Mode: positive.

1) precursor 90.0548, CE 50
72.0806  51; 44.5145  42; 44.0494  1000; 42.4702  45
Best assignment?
[M+H]+ of C3H7NO2; best candidate, uncertain: Alanine, CC(N)C(=O)O. Likely class: Carboxylic acids and derivatives. Confidence 0.51. Observed at 1.3 min.
Chance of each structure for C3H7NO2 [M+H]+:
  Alanine, CC(N)C(=O)O 51%
  Sarcosine, CNCC(=O)O 13%
  something else 36%
Peak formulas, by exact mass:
  m/z 44.0494 C2H6N+ (loss of CH2O2)

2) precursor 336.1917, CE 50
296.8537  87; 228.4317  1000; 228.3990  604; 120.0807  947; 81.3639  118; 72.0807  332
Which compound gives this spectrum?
Likely formula C17H25N3O4 ([M+H]+, ion C17H26N3O4+). Some main peaks are unassigned, so the spectrum may be mixed. Observed at 1.3 min.

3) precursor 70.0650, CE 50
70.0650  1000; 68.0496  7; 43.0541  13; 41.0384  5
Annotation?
Ion formula C4H8N+; adduct and structure open. Confidence 0.99. Observed at 1.4 min.
Peak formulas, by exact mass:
  m/z 41.0384 C3H5+ (loss of CH3N)
  m/z 43.0541 C3H7+ (loss of HCN)
  m/z 70.0650 C4H8N+ precursor

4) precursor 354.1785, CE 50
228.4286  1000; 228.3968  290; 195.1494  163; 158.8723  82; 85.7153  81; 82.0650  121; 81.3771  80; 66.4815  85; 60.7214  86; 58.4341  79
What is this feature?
Ion formula C15H29KN3O4+; adduct and structure open. This ion alone may not settle the call. Some main peaks are unassigned, so the spectrum may be mixed. Observed at 1.4 min.

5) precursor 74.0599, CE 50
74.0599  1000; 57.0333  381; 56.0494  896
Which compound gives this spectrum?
Likely formula C3H7NO ([M+H]+, ion C3H8NO+). Confidence 0.89. Observed at 1.4 min.
Chance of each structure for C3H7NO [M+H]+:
  Aminoacetone, CC(=O)CN 39%
  Propanamide, CCC(N)=O 9%
  2-aminoprop-2-en-1-ol, C=C(N)CO 3%
  something else 49%
Peak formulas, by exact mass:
  m/z 56.0494 C3H6N+ (loss of H2O)
  m/z 57.0333 C3H5O+ (loss of NH3)
  m/z 74.0599 C3H8NO+ precursor

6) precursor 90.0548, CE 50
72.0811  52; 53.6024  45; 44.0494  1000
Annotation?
[M+H]+ of C3H7NO2; best candidate, uncertain: Alanine, CC(N)C(=O)O. Likely class: Carboxylic acids and derivatives. Confidence 0.51. Observed at 1.4 min.
Chance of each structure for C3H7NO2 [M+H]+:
  Alanine, CC(N)C(=O)O 51%
  Sarcosine, CNCC(=O)O 13%
  something else 36%
Peak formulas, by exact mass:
  m/z 44.0494 C2H6N+ (loss of CH2O2)

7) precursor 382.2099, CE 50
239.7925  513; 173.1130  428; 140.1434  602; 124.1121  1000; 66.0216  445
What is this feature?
[M+K]+ of C17H33N3O4; a weak lead is Leu-Ile-Val, CCC(C)C(NC(=O)C(N)CC(C)C)C(=O)NC(C(=O)O)C(C)C or something close to it. This ion alone may not settle the call. Confidence 0.51. Observed at 1.4 min.
Peak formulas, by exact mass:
  m/z 66.0216 C3H2N2+•
  m/z 124.1121 C8H14N+
  m/z 140.1434 C9H18N+

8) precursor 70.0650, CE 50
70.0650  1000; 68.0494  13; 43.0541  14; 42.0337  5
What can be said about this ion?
Likely formula C4H7N ([M+H]+, ion C4H8N+). Confidence 0.87. Observed at 1.4 min.
Peak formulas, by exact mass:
  m/z 42.0337 C2H4N+ (loss of C2H4)
  m/z 43.0541 C3H7+ (loss of HCN)
  m/z 70.0650 C4H8N+ precursor

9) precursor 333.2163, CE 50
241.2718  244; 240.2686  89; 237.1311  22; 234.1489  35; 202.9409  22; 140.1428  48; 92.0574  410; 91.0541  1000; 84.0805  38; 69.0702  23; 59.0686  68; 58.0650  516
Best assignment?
Ion formula probably C19H29N2O3+. Confidence 0.76. The spectrum may be mixed. Observed at 1.4 min.
Peak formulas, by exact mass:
  m/z 58.0650 C3H8N+
  m/z 91.0541 C7H7+
  m/z 140.1428 C9H18N+ (loss of C10H11NO3)

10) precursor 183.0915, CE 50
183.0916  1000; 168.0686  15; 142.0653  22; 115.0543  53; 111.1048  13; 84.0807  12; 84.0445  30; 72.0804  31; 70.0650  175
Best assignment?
Ion formula C12H11N2+; adduct and structure open. Observed at 1.4 min.

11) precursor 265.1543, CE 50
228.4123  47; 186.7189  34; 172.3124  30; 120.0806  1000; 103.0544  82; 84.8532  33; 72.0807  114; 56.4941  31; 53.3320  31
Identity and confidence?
[M+H]+ of C14H20N2O3; probably Phenylalanylvaline, CC(C)C(NC(=O)C(N)Cc1ccccc1)C(=O)O or a near isomer. Likely class: Carboxylic acids and derivatives. Confidence 0.79. Observed at 1.5 min.
Chance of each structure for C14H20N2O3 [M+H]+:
  Phenylalanylvaline, CC(C)C(NC(=O)C(N)Cc1ccccc1)C(=O)O 79%
  something else 21%
Peak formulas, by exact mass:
  m/z 72.0807 C4H10N+ (loss of C10H11NO3)
  m/z 103.0544 C8H7+ (loss of C6H14N2O3)
  m/z 120.0806 C8H10N+ (loss of C6H11NO3)

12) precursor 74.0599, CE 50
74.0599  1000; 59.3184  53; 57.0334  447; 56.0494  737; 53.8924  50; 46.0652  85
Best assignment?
Likely formula C3H7NO ([M+H]+, ion C3H8NO+). Confidence 0.89. Observed at 1.5 min.
Chance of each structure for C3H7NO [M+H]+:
  Aminoacetone, CC(=O)CN 39%
  Propanamide, CCC(N)=O 9%
  2-aminoprop-2-en-1-ol, C=C(N)CO 3%
  something else 49%
Peak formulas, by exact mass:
  m/z 46.0652 C2H8N+ (loss of CO)
  m/z 56.0494 C3H6N+ (loss of H2O)
  m/z 57.0334 C3H5O+ (loss of NH3)
  m/z 74.0599 C3H8NO+ precursor

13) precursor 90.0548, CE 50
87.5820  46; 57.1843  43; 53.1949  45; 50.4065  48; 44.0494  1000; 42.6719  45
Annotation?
Likely formula C3H7NO2 ([M+H]+, ion C3H8NO2+). A better scan would help confirm this. Confidence 0.78. Observed at 1.5 min.
Chance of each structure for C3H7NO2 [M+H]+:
  Alanine, CC(N)C(=O)O 31%
  Sarcosine, CNCC(=O)O 4%
  beta-Alanine, NCCC(=O)O 4%
  something else 61%
Peak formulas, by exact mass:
  m/z 44.0494 C2H6N+ (loss of CH2O2)

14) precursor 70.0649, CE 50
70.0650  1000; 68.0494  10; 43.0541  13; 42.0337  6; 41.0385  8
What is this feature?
Likely formula C4H7N ([M+H]+, ion C4H8N+). Confidence 0.88. Observed at 1.6 min.
Chance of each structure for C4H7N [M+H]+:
  1-Pyrroline, C1=NCCC1 20%
  something else 80%
Peak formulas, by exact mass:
  m/z 41.0385 C3H5+ (loss of CH3N)
  m/z 42.0337 C2H4N+ (loss of C2H4)
  m/z 43.0541 C3H7+ (loss of HCN)
  m/z 70.0650 C4H8N+ precursor

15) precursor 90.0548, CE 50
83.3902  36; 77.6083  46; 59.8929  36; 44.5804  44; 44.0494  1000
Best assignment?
Likely formula C3H7NO2 ([M+H]+, ion C3H8NO2+). Likely class: Carboxylic acids and derivatives. A better scan would help confirm this. Confidence 0.92. Observed at 1.6 min.
Chance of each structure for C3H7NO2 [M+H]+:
  Alanine, CC(N)C(=O)O 46%
  Sarcosine, CNCC(=O)O 12%
  something else 42%
Peak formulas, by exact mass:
  m/z 44.0494 C2H6N+ (loss of CH2O2)

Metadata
Source: Escherichia coli
Mass spectrometer: Thermo Orbitrap Exploris 240
This injection: material: culture supernatant; strain: clinical isolate; treatment: untreated growth control; time: 2 h; timepoint: 2h; sample source: E coli bacteria medium supernatant
Project: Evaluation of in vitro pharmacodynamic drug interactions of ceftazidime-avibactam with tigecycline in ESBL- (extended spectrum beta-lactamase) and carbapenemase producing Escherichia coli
